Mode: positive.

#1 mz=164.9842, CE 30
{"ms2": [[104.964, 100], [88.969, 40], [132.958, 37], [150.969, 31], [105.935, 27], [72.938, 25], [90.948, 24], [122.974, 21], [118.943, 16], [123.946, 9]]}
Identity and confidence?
Reads as inorganic or metal-containing ion. Retention 571 s.

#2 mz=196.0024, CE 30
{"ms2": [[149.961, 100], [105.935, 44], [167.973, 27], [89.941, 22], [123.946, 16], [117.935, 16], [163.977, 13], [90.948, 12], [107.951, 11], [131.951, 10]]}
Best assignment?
Reads as inorganic or metal-containing ion. Retention 574 s.

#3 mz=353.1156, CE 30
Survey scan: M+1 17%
{"ms2": [[174.059, 100, "C7H12NO2S+ loss of C9H9NO3"], [160.043, 71, "C6H10NO2S+ loss of C10H11NO3"], [128.053, 40, "C6H10NS+"], [309.128, 22, "C15H21N2O3S+ loss of CO2"], [263.122, 18, "C14H19N2OS+ loss of C2H2O4"], [217.063, 15], [177.102, 15, "C10H13N2O+ loss of C6H8O4S"], [136.076, 13, "C8H10NO+"], [100.040, 9, "C4H6NO2+"], [146.064, 7, "C6H12NOS+"]]}
Best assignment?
[M+H]+ of C16H20N2O5S; best candidate, uncertain: Benzylpenicilloic acid, CC1(C)SC(C(NC(=O)Cc2ccccc2)C(=O)O)NC1C(=O)O. Likely class: Carboxylic acids and derivatives. Retention 560 s.
Possible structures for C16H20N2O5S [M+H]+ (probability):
- Benzylpenicilloic acid, CC1(C)SC(C(NC(=O)Cc2ccccc2)C(=O)O)NC1C(=O)O: 0.69
- CC1(C)C(C(=O)O)N2C(=O)C(NC(=O)Cc3ccccc3)C2[SH]1O: 0.07
- other: 0.24

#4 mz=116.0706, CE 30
{"ms2": [[84.960, 100], [70.066, 98, "C4H8N+ loss of CH2O2"], [88.076, 64, "C4H10NO+ loss of CO"], [116.071, 59, "C5H10NO2+ precursor"], [84.045, 42, "C4H6NO+ loss of CH4O"], [72.045, 39, "C3H6NO+ loss of C2H4O"], [56.050, 18, "C3H6N+ loss of C2H4O2"], [71.086, 10], [102.971, 8], [99.045, 8, "C5H7O2+ loss of NH3"]]}
Annotation?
Ion C5H10NO2+, likely [M+H]+ of C5H9NO2; structure open. Retention 560 s.

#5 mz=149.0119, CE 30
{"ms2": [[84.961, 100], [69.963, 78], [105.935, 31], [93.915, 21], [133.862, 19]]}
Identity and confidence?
Reads as inorganic or metal-containing ion. Retention 575 s.

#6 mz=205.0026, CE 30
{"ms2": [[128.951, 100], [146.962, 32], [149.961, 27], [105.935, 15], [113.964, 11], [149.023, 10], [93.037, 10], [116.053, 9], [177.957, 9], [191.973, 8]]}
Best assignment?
Reads as inorganic or metal-containing ion. Retention 576 s.

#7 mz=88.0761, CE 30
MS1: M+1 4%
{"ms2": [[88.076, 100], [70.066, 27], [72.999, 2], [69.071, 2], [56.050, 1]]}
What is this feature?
Neutral losses: H2O to 70.066. No confident formula. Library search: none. Retention 569 s.

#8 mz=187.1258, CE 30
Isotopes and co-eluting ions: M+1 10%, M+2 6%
{"ms2": [[187.127, 100, "C9H19N2S+ precursor"], [88.022, 91, "C3H6NS+ loss of C6H13N"], [83.086, 11, "C6H11+ loss of C3H8N2S"], [109.102, 9, "C8H13+ loss of CH6N2S"], [141.091, 7], [116.953, 7], [119.975, 7], [127.076, 6], [117.959, 4], [142.069, 4, "C7H12NS+ loss of C2H7N"]]}
What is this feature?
Ion C9H19N2S+, likely [M+H]+ of C9H18N2S; structure open. Retention 569 s.
Possible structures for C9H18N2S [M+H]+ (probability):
- 3-cyclohexyl-1,1-dimethylthiourea, CN(C)C(=S)NC1CCCCC1: 0.35
- other: 0.65

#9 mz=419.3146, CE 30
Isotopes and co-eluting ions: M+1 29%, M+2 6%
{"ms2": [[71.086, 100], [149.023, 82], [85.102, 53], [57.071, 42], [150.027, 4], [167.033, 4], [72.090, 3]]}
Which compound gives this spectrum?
By mass alone: 85.102 C6H13+, 71.086 C5H11+. No confident formula. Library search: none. Retention 564 s.

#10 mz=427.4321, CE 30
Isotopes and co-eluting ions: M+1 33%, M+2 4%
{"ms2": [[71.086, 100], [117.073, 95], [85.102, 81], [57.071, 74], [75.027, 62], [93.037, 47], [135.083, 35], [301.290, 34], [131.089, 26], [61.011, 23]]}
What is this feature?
By mass alone: 85.102 C6H13+, 71.086 C5H11+. No confident formula. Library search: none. Retention 559 s.

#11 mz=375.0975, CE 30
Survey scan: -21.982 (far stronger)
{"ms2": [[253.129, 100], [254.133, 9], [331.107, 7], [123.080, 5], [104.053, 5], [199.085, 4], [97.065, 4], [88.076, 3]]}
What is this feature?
Tentative composition C16H20N2NaO5S+. Retention 563 s.

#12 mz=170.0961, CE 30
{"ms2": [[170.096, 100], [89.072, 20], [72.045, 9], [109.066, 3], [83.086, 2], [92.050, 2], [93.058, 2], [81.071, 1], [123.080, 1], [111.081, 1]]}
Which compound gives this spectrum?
The ion is C12H12N+. Retention 562 s.

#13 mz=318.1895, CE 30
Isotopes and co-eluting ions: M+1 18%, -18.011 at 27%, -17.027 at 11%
{"ms2": [[89.060, 100, "C4H9O2+"], [158.117, 34, "C8H16NO2+ loss of C7H12O4"], [271.201, 34], [97.065, 32, "C6H9O+"], [133.086, 31, "C6H13O3+ loss of C9H15NO3"], [99.045, 25, "C5H7O2+"], [73.029, 23, "C3H5O2+"], [115.076, 22, "C6H11O2+"], [102.068, 20], [123.082, 19, "C8H11O+ loss of C7H17NO5"]]}
Identity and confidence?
Tentative composition C15H28NO6+. A better scan would help confirm this. Retention 574 s.

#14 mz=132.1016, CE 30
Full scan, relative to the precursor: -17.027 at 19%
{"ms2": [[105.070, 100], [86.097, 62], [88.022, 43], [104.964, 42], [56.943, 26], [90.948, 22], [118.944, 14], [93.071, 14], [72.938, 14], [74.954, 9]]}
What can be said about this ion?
The ion is C6H14NO2+. Much of the strong signal is not assigned to this ion. Retention 576 s.

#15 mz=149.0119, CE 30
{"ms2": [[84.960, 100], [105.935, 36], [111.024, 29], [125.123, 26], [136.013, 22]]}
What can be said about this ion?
Reads as inorganic or metal-containing ion. A better scan would help confirm this. Retention 564 s.

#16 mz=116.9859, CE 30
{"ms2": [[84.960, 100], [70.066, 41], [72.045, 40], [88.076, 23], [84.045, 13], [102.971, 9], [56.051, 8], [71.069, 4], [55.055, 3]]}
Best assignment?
Neutral losses: CH4O to 84.960. No confident formula. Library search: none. Retention 568 s.

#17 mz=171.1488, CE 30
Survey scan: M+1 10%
{"ms2": [[171.149, 100, "C9H19N2O+ precursor"], [89.071, 44, "C3H9N2O+ loss of C6H10"], [72.045, 20, "C3H6NO+ loss of C6H13N"], [83.086, 4, "C6H11+ loss of C3H8N2O"], [92.050, 2]]}
What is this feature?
[M+H]+ of C9H18N2O; best candidate, uncertain: 3-Cyclohexyl-1,1-dimethylurea, CN(C)C(=O)NC1CCCCC1. Retention 577 s.
Possible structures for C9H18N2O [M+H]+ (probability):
- 3-Cyclohexyl-1,1-dimethylurea, CN(C)C(=O)NC1CCCCC1: 0.66
- other: 0.34

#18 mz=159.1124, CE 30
{"ms2": [[72.045, 100, "C3H6NO+ loss of C4H9NO"], [114.055, 49, "C5H8NO2+ loss of C2H7N"], [159.114, 29, "C7H15N2O2+ precursor"], [84.960, 4], [70.029, 3], [72.938, 3]]}
Identity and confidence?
[M+H]+ of C7H14N2O2; best candidate, uncertain: N,N-dimethylmorpholine-4-carboxamide, CN(C)C(=O)N1CCOCC1. Retention 574 s.
Possible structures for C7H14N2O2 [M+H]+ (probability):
- N,N-dimethylmorpholine-4-carboxamide, CN(C)C(=O)N1CCOCC1: 0.55
- other: 0.45

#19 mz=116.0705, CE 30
{"ms2": [[84.960, 100], [70.066, 85, "C4H8N+ loss of CH2O2"], [88.076, 54, "C4H10NO+ loss of CO"], [116.071, 49, "C5H10NO2+ precursor"], [72.045, 37, "C3H6NO+ loss of C2H4O"], [84.045, 37, "C4H6NO+ loss of CH4O"], [56.050, 20, "C3H6N+ loss of C2H4O2"], [71.050, 9, "C4H7O+ loss of CH3NO"], [102.971, 8], [99.045, 6, "C5H7O2+ loss of NH3"]]}
Best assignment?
Ion C5H10NO2+, likely [M+H]+ of C5H9NO2; structure open. Retention 576 s.

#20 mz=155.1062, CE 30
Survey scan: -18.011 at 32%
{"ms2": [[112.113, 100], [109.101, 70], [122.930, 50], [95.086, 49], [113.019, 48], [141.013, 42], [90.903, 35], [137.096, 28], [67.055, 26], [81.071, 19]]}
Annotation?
The ion is C9H15O2+. Possibly formed in the source. Much of the strong signal is not assigned to this ion. Retention 565 s.

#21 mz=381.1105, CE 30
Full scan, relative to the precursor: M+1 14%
{"ms2": [[160.043, 100, "C6H10NO2S+"], [245.058, 60], [174.059, 43, "C7H12NO2S+"], [217.063, 34], [189.070, 27], [91.055, 24, "C7H7+"], [263.069, 23], [218.049, 15, "C8H12NO4S+ loss of C9H9NO2"], [128.053, 15, "C6H10NS+"], [307.113, 11, "C15H19N2O3S+ loss of C2H2O3"]]}
Annotation?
Ion C17H21N2O6S+, likely [M+H]+ of C17H20N2O6S; structure open. Likely class: Carboxylic acids and derivatives. Retention 572 s.
Possible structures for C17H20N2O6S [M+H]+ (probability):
- CC1(C)SC(C(NC(=O)Cc2ccccc2)C(=O)O)N(C=O)C1C(=O)O: 0.43
- other: 0.57

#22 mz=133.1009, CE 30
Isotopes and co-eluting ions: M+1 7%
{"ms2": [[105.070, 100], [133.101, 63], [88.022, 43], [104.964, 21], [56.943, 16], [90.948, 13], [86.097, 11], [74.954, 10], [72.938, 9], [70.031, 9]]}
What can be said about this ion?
Neutral losses: C2H4 to 105.070. By mass alone: 105.070 C8H9+. No confident formula. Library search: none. Retention 573 s.

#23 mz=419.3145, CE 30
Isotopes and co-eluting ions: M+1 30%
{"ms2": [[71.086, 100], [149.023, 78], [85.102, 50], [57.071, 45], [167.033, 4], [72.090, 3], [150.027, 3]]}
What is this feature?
By mass alone: 85.102 C6H13+, 71.086 C5H11+. No confident formula. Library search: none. Retention 575 s.

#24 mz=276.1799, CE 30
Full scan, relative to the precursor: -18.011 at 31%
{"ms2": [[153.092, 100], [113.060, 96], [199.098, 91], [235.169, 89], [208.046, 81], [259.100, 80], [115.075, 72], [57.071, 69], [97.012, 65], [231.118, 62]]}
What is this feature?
Tentative composition C13H26NO5+. Much of the strong signal is not assigned to this ion. Retention 567 s.

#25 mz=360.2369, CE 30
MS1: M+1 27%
{"ms2": [[88.076, 100, "C4H10NO+"], [97.065, 89, "C6H9O+"], [169.087, 84, "C9H13O3+ loss of C9H21NO3"], [139.075, 66, "C8H11O2+"], [325.165, 63], [58.066, 63, "C3H8N+"], [109.065, 55, "C7H9O+"], [101.060, 54, "C5H9O2+"], [70.066, 51, "C4H8N+"], [86.097, 49, "C5H12N+"]]}
Annotation?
Tentative composition C18H34NO6+. Retention 575 s.
Possible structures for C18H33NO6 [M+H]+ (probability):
- CCCN(CCOOCC)C1CCC2(CC1C(=O)OCC)OCCO2: 0.07
- OCC1NC(C(O)CCCC2CCCC3(CCCCO3)O2)C(O)C1O: 0.04
- CN(C)CCCOC1(C)C(C2COC(C)(C)O2)OC2OC(C)(C)OC21: 0.03
- other: 0.86

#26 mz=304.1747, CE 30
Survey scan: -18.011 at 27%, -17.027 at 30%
{"ms2": [[111.118, 100, "C8H15+ loss of C6H11NO6"], [169.087, 77, "C9H13O3+ loss of C5H13NO3"], [209.117, 67, "C12H17O3+ loss of C2H9NO3"], [97.065, 63, "C6H9O+"], [115.075, 56, "C6H11O2+ loss of C8H15NO4"], [72.082, 51, "C4H10N+"], [158.899, 48], [145.051, 46], [84.905, 46], [126.848, 44]]}
What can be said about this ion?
Tentative composition C14H26NO6+. Retention 576 s.

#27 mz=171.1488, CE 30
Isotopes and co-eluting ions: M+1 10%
{"ms2": [[171.149, 100, "C9H19N2O+ precursor"], [89.071, 41, "C3H9N2O+ loss of C6H10"], [72.045, 19, "C3H6NO+ loss of C6H13N"], [83.086, 4, "C6H11+ loss of C3H8N2O"], [125.096, 1]]}
What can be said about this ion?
[M+H]+ of C9H18N2O; best candidate, uncertain: 3-Cyclohexyl-1,1-dimethylurea, CN(C)C(=O)NC1CCCCC1. Retention 567 s.
Possible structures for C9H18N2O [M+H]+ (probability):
- 3-Cyclohexyl-1,1-dimethylurea, CN(C)C(=O)NC1CCCCC1: 0.66
- other: 0.34

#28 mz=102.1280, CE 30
{"ms2": [[102.128, 100, "C6H16N+ precursor"], [74.097, 16, "C4H12N+ loss of C2H4"], [58.066, 6, "C3H8N+ loss of C3H8"], [72.082, 3, "C4H10N+ loss of C2H6"], [85.029, 1], [57.071, 1, "C4H9+ loss of C2H7N"], [87.068, 1], [71.050, 1], [59.050, 1]]}
Identity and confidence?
Likely Triethylamine, CCN(CC)CC (C6H15N, [M+H]+). Retention 563 s.
Possible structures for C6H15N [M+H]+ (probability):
- Triethylamine, CCN(CC)CC: 0.77
- other: 0.23

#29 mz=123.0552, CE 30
{"ms2": [[123.056, 100, "C6H7N2O+ precursor"], [80.050, 8, "C5H6N+ loss of HNCO"], [96.045, 4, "C5H6NO+ loss of HCN"], [81.071, 3], [79.055, 2], [95.086, 2], [90.904, 1], [69.021, 1], [106.029, 1, "C6H4NO+ loss of NH3"], [92.090, 1]]}
Best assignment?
[M+H]+ of C6H6N2O; best candidate, uncertain: Nicotinamide, NC(=O)c1cccnc1. Likely class: Pyridines and derivatives. Retention 561 s.
Possible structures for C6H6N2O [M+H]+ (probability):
- Nicotinamide, NC(=O)c1cccnc1: 0.62
- other: 0.38

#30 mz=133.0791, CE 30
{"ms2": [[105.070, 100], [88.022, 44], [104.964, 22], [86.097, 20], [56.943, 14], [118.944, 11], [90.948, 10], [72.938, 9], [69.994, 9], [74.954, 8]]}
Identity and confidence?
Tentative composition C5H13N2S+. Much of the strong signal is not assigned to this ion. Retention 561 s.

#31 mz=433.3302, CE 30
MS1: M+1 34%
{"ms2": [[71.086, 100, "C5H11+"], [149.023, 88, "C8H5O3+"], [85.102, 77, "C6H13+"], [57.071, 62, "C4H9+"], [89.060, 26], [133.086, 10], [99.882, 7], [70.066, 7], [169.087, 6, "C9H13O3+"], [99.117, 6, "C7H15+"]]}
Which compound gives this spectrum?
Ion C27H45O4+, likely [M+H]+ of C27H44O4; structure open. Likely class: Benzene and substituted derivatives. Retention 560 s.
Possible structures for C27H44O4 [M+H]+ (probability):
- CC(C)CCCCCCCOC(=O)c1ccccc1C(=O)OCCCCCCC(C)C: 0.14
- 2-O-decyl 1-O-nonyl benzene-1,2-dicarboxylate, CCCCCCCCCCOC(=O)c1ccccc1C(=O)OCCCCCCCCC: 0.09
- other: 0.77

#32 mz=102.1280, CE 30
{"ms2": [[102.128, 100, "C6H16N+ precursor"], [74.097, 15, "C4H12N+ loss of C2H4"], [58.066, 7, "C3H8N+ loss of C3H8"], [72.082, 2, "C4H10N+ loss of C2H6"], [71.050, 2], [85.029, 1], [57.071, 1, "C4H9+ loss of C2H7N"], [87.069, 1], [55.055, 1], [60.046, 1]]}
Which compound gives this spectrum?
Likely Triethylamine, CCN(CC)CC (C6H15N, [M+H]+). Likely class: Organonitrogen compounds. Retention 574 s.
Possible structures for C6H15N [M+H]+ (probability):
- Triethylamine, CCN(CC)CC: 0.76
- other: 0.24

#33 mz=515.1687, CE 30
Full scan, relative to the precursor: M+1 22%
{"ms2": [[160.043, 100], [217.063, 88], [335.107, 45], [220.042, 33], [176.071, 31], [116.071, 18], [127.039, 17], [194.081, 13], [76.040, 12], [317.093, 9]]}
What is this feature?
Neutral losses: C6H12O6 to 335.107. By mass alone: 127.039 C6H7O3+, 116.071 C5H10NO2+, 76.040 C2H6NO2+. No confident formula. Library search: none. Retention 574 s.

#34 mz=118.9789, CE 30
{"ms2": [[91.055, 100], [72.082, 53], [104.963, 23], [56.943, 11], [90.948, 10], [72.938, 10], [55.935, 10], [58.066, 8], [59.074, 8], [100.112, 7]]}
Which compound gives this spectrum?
Reads as inorganic or metal-containing ion. A better scan would help confirm this. Retention 560 s.

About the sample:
Source: Homo sapiens
Acquired on: Agilent 6545 QTOF
Genotype: control (empty vector)
Extract: 80% methanol
Strain: MDA-MB-231
Material: breast cancer cells
Sample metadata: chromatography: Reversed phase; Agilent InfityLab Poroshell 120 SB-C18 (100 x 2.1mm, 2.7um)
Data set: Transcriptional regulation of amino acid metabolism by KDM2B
